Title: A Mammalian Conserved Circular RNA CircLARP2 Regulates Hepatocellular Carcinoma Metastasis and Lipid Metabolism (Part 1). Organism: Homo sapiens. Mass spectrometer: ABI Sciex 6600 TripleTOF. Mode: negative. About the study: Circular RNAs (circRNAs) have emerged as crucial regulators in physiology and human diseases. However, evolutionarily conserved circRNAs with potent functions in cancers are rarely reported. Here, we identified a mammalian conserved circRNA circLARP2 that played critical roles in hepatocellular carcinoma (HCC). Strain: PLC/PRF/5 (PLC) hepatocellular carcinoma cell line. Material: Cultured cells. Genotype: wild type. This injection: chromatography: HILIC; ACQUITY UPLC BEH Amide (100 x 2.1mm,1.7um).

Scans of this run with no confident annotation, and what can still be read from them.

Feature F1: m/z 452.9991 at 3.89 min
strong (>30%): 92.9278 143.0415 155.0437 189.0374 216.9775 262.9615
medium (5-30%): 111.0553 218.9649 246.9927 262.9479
Tentative composition C18H14ClN2O6S2-. This scan alone may not settle the call. Estimated probability 0.86.
Peak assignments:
- 218.9649 C6H4ClN2O3S-
- 189.0374 C11H9OS-
- 111.0553 C5H7N2O-

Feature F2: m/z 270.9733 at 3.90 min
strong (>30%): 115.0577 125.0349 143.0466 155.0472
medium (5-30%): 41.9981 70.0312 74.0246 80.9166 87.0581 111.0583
Low-mass fragments fit 70.0312 C3H4NO-. The spectrum may be mixed.

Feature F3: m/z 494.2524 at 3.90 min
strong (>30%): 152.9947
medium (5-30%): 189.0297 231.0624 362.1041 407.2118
Likely the lipid LPS 16:1 (C22H42NO9P, [M-H]-). Estimated probability 0.81.
Peak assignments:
- 231.0624 C6H16O7P-
- 152.9947 C3H6O5P-

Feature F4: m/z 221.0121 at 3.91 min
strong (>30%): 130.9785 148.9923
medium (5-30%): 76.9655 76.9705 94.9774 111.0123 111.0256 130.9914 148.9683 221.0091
Reads as metal adduct ion. Estimated probability 0.58.

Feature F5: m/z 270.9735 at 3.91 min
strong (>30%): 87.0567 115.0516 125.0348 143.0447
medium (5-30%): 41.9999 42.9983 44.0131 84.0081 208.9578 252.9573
Low-mass fragments fit 84.0081 C3H2NO2-. The spectrum may be mixed.

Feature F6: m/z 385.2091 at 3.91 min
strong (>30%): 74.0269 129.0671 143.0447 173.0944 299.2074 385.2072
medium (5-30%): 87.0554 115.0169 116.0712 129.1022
Precursor loses C3H2O3 to 299.2074. Low-mass fragments fit 116.0712 C5H10NO2-, 87.0554 C3H7N2O-.

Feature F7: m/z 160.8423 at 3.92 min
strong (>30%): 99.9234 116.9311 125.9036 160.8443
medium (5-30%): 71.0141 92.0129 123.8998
Reads as inorganic or metal-containing ion. Estimated probability 0.80.

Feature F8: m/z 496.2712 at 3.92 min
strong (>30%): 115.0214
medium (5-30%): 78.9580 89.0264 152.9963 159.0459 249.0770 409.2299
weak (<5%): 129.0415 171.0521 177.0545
Tentative composition C22H43NO9P-. This scan alone may not settle the call. Much of the strong signal is not assigned to this ion.
